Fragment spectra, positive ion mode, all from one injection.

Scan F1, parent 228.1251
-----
[77.038,0.24] <C6H5+>
[84.960,0.05]
[97.060,0.05]
[105.017,0.05]
[105.034,0.38] <C7H5O+>
[106.039,0.07]
[113.963,0.09]
[115.977,0.04]
[137.015,0.08]
[141.961,0.14]
[142.051,0.05]
[142.985,0.05]
[144.002,0.16]
[144.964,0.07]
[149.060,1.00] <C9H9O2+ (loss of C2H9NO2)>
[150.064,0.09]
[167.020,0.07]
[179.000,0.04]
[179.026,0.08]
[181.070,0.05]
[194.972,0.06]
[198.957,0.07]
[202.013,0.07]
[203.025,0.10]
[211.101,0.04]
[212.065,0.08]
[215.019,0.05]
[218.973,0.04]
-----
The ion is C11H18NO4+. A better scan would help confirm this. RT 1.0 min.
Structure candidates for C11H14O4 [M+NH4]+, most likely first: 2-(2-Hydroxyethoxy)ethyl benzoate, O=C(OCCOCCO)c1ccccc1, p=0.13; something else, p=0.87

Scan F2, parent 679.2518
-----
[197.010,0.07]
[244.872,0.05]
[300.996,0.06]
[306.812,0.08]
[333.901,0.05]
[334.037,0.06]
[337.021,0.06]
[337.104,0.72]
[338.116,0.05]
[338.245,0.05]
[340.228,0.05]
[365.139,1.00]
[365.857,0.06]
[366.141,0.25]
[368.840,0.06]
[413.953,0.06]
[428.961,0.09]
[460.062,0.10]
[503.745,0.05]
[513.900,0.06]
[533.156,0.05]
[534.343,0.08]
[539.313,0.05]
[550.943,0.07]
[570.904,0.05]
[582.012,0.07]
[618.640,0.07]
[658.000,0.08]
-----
Ranked ion formulas (unconfirmed): C35H39N2O12+ (score 0.12, explains 49%). RT 1.4 min.

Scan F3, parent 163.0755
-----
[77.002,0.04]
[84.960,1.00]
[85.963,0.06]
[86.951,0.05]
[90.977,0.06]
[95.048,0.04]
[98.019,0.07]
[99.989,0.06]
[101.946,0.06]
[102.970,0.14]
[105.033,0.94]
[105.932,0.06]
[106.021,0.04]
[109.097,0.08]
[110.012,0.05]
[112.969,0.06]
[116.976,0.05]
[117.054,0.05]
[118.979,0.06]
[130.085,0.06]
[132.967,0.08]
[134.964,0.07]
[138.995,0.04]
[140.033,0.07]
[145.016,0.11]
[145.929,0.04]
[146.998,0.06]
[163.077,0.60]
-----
The ion is C10H11O2+. A better scan would help confirm this. RT 2.0 min.

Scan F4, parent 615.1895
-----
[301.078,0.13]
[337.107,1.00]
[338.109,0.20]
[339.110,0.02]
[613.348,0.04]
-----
Ranked ion formulas (unconfirmed): C22H35N2O18+ (score 0.34, explains 88%). RT 2.8 min.

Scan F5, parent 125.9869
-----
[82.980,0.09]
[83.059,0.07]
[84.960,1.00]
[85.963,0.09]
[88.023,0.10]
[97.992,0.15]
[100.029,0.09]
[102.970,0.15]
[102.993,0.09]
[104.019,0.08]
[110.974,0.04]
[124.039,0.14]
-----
Likely inorganic or metal-containing ion. RT 3.7 min.

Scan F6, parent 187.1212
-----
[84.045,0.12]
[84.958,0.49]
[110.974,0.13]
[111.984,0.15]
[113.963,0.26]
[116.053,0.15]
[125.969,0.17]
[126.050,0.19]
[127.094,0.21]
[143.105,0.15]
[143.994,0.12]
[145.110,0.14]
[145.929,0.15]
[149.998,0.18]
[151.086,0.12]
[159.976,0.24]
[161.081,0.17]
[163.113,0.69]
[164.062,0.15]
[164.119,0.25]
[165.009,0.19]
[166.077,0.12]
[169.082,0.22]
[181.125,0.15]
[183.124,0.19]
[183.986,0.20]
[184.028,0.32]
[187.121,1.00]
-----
Mass differences fit C2H2O to 145.110. By mass alone: 84.045 C4H6NO+. RT 3.7 min.

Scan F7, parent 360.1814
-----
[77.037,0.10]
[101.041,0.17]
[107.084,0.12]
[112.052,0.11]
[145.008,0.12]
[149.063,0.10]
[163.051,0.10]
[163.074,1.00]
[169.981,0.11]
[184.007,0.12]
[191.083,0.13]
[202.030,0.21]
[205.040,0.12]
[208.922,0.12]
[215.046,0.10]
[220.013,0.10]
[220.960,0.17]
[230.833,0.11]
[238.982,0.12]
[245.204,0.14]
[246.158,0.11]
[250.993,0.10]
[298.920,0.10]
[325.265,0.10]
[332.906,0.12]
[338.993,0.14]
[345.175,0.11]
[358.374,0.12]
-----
Ion formula probably C20H26NO5+. Much of the strong signal is not assigned to this ion. RT 4.2 min.

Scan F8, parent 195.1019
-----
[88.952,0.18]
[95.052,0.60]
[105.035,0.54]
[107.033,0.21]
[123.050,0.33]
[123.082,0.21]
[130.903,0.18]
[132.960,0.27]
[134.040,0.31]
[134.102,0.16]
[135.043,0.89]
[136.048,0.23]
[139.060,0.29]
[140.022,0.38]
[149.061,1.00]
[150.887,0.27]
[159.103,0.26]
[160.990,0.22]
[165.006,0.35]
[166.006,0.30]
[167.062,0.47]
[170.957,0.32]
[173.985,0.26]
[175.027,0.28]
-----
Ion formula probably C11H15O3+. A better scan would help confirm this. Much of the strong signal is not assigned to this ion. RT 4.5 min.

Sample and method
Acquired on: maXis
Study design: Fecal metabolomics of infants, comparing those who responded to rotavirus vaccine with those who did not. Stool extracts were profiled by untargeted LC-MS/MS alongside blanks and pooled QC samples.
Run details: run type: blank
Study: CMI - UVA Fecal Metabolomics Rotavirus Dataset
Keywords: CMI, GNPS, Fecal, Metabolomics
MassIVE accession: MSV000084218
